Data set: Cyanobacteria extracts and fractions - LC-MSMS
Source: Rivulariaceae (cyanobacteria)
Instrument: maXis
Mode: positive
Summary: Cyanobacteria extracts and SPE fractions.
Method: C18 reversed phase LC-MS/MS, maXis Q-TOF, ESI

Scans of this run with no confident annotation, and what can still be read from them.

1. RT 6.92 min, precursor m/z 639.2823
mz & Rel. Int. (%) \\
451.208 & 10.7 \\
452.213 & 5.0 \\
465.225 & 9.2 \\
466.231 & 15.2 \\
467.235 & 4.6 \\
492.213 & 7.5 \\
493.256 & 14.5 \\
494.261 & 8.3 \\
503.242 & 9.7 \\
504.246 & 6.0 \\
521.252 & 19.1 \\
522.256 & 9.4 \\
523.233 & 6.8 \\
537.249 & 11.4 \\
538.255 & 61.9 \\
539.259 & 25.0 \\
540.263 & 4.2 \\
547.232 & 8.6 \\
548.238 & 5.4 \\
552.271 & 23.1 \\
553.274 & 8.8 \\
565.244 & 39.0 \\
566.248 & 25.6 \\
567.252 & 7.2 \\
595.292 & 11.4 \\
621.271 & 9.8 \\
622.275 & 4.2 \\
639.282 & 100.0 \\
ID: Candidate ion formulas, none certain: C28H48O14P+ 0.55; C33H44NaO11+ 0.38. If right, neutral C28H47O14P, [M+H]+. If C28H48O14P+: fragments: 621.271 C28H46O13P+, 547.232 C25H40O11P+, 537.249 C24H42O11P+, 523.233 C23H40O11P+, 521.252 C24H42O10P+, 503.242 C24H40O9P+, 493.256 C23H42O9P+, 465.225 C21H38O9P+, 451.208 C20H36O9P+. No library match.

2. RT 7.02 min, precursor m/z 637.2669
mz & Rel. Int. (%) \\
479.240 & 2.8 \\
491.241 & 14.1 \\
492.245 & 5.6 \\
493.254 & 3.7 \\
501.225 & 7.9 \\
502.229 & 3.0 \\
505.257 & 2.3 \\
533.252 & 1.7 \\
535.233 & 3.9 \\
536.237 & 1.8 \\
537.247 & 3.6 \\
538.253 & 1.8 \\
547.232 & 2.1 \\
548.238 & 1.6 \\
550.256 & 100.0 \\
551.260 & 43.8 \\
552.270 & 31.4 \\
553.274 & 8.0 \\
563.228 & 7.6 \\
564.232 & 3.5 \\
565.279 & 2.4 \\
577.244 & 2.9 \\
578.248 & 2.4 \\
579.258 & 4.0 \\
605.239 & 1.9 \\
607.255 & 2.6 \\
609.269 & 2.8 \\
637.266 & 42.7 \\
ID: Candidate ion formulas, none certain: C28H46O14P+ 0.12; C33H42NaO11+ 0.09. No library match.

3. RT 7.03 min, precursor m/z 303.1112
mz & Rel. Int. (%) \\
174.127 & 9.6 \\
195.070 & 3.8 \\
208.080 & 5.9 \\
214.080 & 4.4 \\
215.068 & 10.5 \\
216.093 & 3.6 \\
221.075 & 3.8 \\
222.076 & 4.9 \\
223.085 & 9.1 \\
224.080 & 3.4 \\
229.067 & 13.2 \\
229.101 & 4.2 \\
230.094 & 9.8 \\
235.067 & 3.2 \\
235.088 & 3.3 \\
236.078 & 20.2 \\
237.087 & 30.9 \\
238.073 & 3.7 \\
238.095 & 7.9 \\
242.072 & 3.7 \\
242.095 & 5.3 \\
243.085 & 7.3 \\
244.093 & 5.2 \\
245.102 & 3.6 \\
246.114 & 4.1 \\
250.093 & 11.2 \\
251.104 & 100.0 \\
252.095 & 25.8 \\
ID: Candidate ion formulas, none certain: C14H15N4O4+ 0.28. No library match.
